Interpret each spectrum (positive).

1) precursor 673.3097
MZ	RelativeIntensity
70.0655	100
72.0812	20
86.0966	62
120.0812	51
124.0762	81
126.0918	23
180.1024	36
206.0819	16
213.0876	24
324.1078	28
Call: By mass alone: 126.0918 C7H12NO+, 124.0762 C7H10NO+, 120.0812 C8H10N+, 86.0966 C5H12N+, 72.0812 C4H10N+, 70.0655 C4H8N+. Possible markers: 120.0812 (phenylalanine immonium), 86.0966 (leucine or isoleucine immonium), 70.0655 (proline immonium). tR 3.3 min.

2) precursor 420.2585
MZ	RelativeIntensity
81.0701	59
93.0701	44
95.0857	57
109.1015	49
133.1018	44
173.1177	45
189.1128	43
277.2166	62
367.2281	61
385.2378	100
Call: Best ion formula, uncertain: C20H38NO8+. A better scan would help confirm this. tR 3.5 min.
Fragment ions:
  277.2166 = C18H29O2+
  189.1128 = C9H17O4+
  173.1177 = C9H17O3+
  133.1018 = C10H13+
  109.1015 = C8H13+
  95.0857 = C7H11+
  93.0701 = C7H9+
  81.0701 = C6H9+
Chance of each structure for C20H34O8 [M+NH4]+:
  5S-HETE di-endoperoxide, CCCCCC(O)CCC1OOC(C=CC(O)CCCC(=O)O)C2CC1OO2, p=0.11
  something else, p=0.89

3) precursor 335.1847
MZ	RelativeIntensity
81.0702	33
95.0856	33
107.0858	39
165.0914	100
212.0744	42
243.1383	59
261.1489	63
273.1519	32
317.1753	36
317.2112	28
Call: Best ion formula, uncertain: C19H27O5+. tR 3.6 min.
Fragment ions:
  317.1753 = C19H25O4+
  261.1489 = C16H21O3+
  243.1383 = C16H19O2+
  165.0914 = C10H13O2+
  107.0858 = C8H11+
  95.0856 = C7H11+
  81.0702 = C6H9+

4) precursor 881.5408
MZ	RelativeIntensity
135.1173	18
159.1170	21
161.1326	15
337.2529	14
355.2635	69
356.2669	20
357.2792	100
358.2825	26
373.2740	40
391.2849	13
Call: By mass alone: 161.1326 C12H17+, 159.1170 C12H15+, 135.1173 C10H15+. tR 4.0 min.

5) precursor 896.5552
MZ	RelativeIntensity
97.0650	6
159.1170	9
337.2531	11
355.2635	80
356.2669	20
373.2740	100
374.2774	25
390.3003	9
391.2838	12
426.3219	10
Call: By mass alone: 159.1170 C12H15+, 97.0650 C6H9O+. tR 4.0 min.

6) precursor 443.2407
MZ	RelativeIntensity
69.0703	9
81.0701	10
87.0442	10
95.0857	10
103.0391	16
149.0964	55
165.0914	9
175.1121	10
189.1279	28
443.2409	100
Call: Best ion formula, uncertain: C24H36NaO6+. tR 4.4 min.
Fragment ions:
  443.2409 = C24H36NaO6+ (precursor)
  189.1279 = C13H17O+
  175.1121 = C12H15O+
  165.0914 = C10H13O2+
  149.0964 = C10H13O+
  103.0391 = C4H7O3+
  95.0857 = C7H11+
  87.0442 = C4H7O2+
  81.0701 = C6H9+
  69.0703 = C5H9+

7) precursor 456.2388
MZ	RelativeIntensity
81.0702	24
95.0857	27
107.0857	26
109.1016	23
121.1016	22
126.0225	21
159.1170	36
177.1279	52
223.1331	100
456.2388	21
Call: Formula candidates: C26H34NO6+ (score 0.79, explains 92%). Under C26H34NO6+: fragments: 223.1331 C13H19O3+, 177.1279 C12H17O+, 159.1170 C12H15+, 121.1016 C9H13+, 109.1016 C8H13+, 107.0857 C8H11+, 95.0857 C7H11+, 81.0702 C6H9+. tR 4.6 min.

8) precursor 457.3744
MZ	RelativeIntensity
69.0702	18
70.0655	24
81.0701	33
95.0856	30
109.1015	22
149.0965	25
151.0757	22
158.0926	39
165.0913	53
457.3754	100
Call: Best ion formula, uncertain: C24H49N4O4+. Class: Carboxylic acids and derivatives. tR 4.6 min.
Fragment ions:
  457.3754 = C24H49N4O4+ (precursor)
  165.0913 = C10H13O2+
  158.0926 = C6H12N3O2+
  151.0757 = C9H11O2+
  149.0965 = C10H13O+
  109.1015 = C8H13+
  95.0856 = C7H11+
  81.0701 = C6H9+
  70.0655 = C4H8N+
  69.0702 = C5H9+

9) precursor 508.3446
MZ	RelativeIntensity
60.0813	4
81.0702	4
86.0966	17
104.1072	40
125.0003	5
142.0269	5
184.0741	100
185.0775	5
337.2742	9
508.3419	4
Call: Formula candidates: C32H46NO4+ (score 0.12, explains 83%). By mass alone: 104.1072 C5H14NO+, 86.0966 C5H12N+. Possible markers: 104.1072 (choline). tR 5.0 min.

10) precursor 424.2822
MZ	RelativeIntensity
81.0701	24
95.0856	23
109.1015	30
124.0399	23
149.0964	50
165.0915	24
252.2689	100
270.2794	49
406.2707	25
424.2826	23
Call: Ion C20H43NO6P+, likely [M+H]+ of C20H42NO6P; structure open. Class: Glycerophospholipids. A better scan would help confirm this. tR 5.1 min.
Fragment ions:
  424.2826 = C20H43NO6P+ (precursor)
  406.2707 = C20H41NO5P+
  270.2794 = C17H36NO+
  252.2689 = C17H34N+
  165.0915 = C10H13O2+
  149.0964 = C10H13O+
  124.0399 = C6H6NO2+
  109.1015 = C8H13+
  95.0856 = C7H11+
  81.0701 = C6H9+

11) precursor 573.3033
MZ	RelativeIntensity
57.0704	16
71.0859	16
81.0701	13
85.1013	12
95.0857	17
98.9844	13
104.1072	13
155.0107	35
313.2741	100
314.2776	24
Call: Probably LPI 16:0, C25H49O12P, as [M+H]+. tR 5.1 min.
Fragment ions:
  313.2741 = C19H37O3+
  155.0107 = C3H8O5P+
  98.9844 = H4O4P+
  95.0857 = C7H11+
  85.1013 = C6H13+
  81.0701 = C6H9+
  71.0859 = C5H11+
  57.0704 = C4H9+

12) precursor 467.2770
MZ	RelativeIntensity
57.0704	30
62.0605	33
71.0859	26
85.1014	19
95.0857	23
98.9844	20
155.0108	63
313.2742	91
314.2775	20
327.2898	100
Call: A weak lead: LPG 16:0, C22H45O9P, [M+H-H2O]+. tR 5.2 min.
Fragment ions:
  327.2898 = C20H39O3+
  313.2742 = C19H37O3+
  155.0108 = C3H8O5P+
  98.9844 = H4O4P+
  95.0857 = C7H11+
  85.1014 = C6H13+
  71.0859 = C5H11+
  57.0704 = C4H9+

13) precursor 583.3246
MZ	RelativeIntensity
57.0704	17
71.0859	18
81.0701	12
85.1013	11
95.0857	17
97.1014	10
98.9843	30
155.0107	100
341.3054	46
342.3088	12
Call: Probably LPI 18:0, C27H53O12P, as [M+H-H2O]+. tR 5.3 min.
Fragment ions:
  341.3054 = C21H41O3+
  155.0107 = C3H8O5P+
  98.9843 = H4O4P+
  97.1014 = C7H13+
  95.0857 = C7H11+
  85.1013 = C6H13+
  81.0701 = C6H9+
  71.0859 = C5H11+
  57.0704 = C4H9+

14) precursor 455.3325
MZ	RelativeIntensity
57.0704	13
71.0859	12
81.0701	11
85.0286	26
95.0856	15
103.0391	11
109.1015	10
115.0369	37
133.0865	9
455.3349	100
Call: Best ion formula, uncertain: C24H48NaO6+. A better scan would help confirm this. tR 5.5 min.
Fragment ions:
  455.3349 = C24H48NaO6+ (precursor)
  115.0369 = C3H8NaO3+
  109.1015 = C8H13+
  103.0391 = C4H7O3+
  95.0856 = C7H11+
  85.0286 = C4H5O2+
  81.0701 = C6H9+
  71.0859 = C5H11+
  57.0704 = C4H9+

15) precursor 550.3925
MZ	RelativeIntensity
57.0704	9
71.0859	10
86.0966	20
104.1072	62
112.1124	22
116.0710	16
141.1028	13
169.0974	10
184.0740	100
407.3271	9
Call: By mass alone: 169.0974 C8H13N2O2+, 141.1028 C7H13N2O+, 116.0710 C5H10NO2+, 112.1124 C7H14N+, 104.1072 C5H14NO+, 86.0966 C5H12N+, 71.0859 C5H11+, 57.0704 C4H9+. Possible markers: 104.1072 (choline). tR 5.6 min.

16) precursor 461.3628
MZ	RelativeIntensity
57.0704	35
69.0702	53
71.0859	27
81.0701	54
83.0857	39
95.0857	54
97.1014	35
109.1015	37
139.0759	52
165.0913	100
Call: Ion formula C29H49O4+; adduct and structure open. A better scan would help confirm this. tR 6.0 min.
Fragment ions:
  165.0913 = C10H13O2+
  139.0759 = C8H11O2+
  109.1015 = C8H13+
  97.1014 = C7H13+
  95.0857 = C7H11+
  83.0857 = C6H11+
  81.0701 = C6H9+
  71.0859 = C5H11+
  69.0702 = C5H9+
  57.0704 = C4H9+

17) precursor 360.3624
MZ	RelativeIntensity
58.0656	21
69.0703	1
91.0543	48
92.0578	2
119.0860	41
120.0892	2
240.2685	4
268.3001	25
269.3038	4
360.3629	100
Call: Tentatively (4-ethylphenyl)methyl-dimethyl-tetradecylazanium, CCCCCCCCCCCCCC[N+](C)(C)Cc1ccc(CC)cc1 or a related isomer (C25H46N, [M]+). Class: Benzene and substituted derivatives. tR 6.3 min.
Fragment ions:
  360.3629 = C25H46N+ (precursor)
  268.3001 = C18H38N+
  240.2685 = C16H34N+
  119.0860 = C9H11+
  91.0543 = C7H7+
  58.0656 = C3H8N+
Chance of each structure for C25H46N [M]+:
  (4-ethylphenyl)methyl-dimethyl-tetradecylazanium, CCCCCCCCCCCCCC[N+](C)(C)Cc1ccc(CC)cc1, p=0.30
  Cetalkonium, CCCCCCCCCCCCCCCC[N+](C)(C)Cc1ccccc1, p=0.13
  something else, p=0.57

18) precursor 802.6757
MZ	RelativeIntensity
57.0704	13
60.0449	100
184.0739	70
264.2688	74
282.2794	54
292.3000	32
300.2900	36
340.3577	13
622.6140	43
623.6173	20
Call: Mass differences fit C6H12O6 to 622.6140. By mass alone: 60.0449 C2H6NO+, 57.0704 C4H9+. tR 6.8 min.

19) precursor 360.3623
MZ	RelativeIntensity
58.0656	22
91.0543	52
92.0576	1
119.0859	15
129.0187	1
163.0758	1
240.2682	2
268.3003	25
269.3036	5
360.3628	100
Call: Tentatively (4-ethylphenyl)methyl-dimethyl-tetradecylazanium, CCCCCCCCCCCCCC[N+](C)(C)Cc1ccc(CC)cc1 or a related isomer (C25H46N, [M]+). Class: Benzene and substituted derivatives. tR 6.8 min.
Fragment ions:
  360.3628 = C25H46N+ (precursor)
  268.3003 = C18H38N+
  119.0859 = C9H11+
  91.0543 = C7H7+
  58.0656 = C3H8N+
Chance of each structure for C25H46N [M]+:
  (4-ethylphenyl)methyl-dimethyl-tetradecylazanium, CCCCCCCCCCCCCC[N+](C)(C)Cc1ccc(CC)cc1, p=0.30
  Cetalkonium, CCCCCCCCCCCCCCCC[N+](C)(C)Cc1ccccc1, p=0.13
  something else, p=0.57

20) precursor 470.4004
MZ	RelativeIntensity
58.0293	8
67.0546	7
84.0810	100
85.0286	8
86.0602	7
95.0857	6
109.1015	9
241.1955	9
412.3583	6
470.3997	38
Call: Best ion formula, uncertain: C31H52NO2+. tR 7.1 min.
Fragment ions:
  470.3997 = C31H52NO2+ (precursor)
  412.3583 = C28H46NO+
  241.1955 = C18H25+
  109.1015 = C8H13+
  95.0857 = C7H11+
  86.0602 = C4H8NO+
  85.0286 = C4H5O2+
  84.0810 = C5H10N+
  67.0546 = C5H7+
  58.0293 = C2H4NO+
Chance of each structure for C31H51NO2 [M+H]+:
  CC(=O)OC1CCC2(C)C(CC=C3C2CCC2(C)C3CCC2C(C)CC2NCCC2C(C)C)C1 (in silico), p=0.10
  CCC(C(C)C)C1NC1C(C)C1CCC2C3CC=C4CC(OC(C)=O)CCC4(C)C3CCC12C, p=0.08
  something else, p=0.82

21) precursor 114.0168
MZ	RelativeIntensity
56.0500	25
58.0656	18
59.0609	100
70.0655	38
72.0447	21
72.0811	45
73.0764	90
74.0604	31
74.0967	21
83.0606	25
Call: Unknown. tR 7.6 min.

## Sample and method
Organism or sample type: Mus musculus
Acquired on: Q-Exactive
Study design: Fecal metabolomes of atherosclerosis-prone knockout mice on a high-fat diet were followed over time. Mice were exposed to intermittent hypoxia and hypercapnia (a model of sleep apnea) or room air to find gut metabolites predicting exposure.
Material: feces
Project: assorted dataset
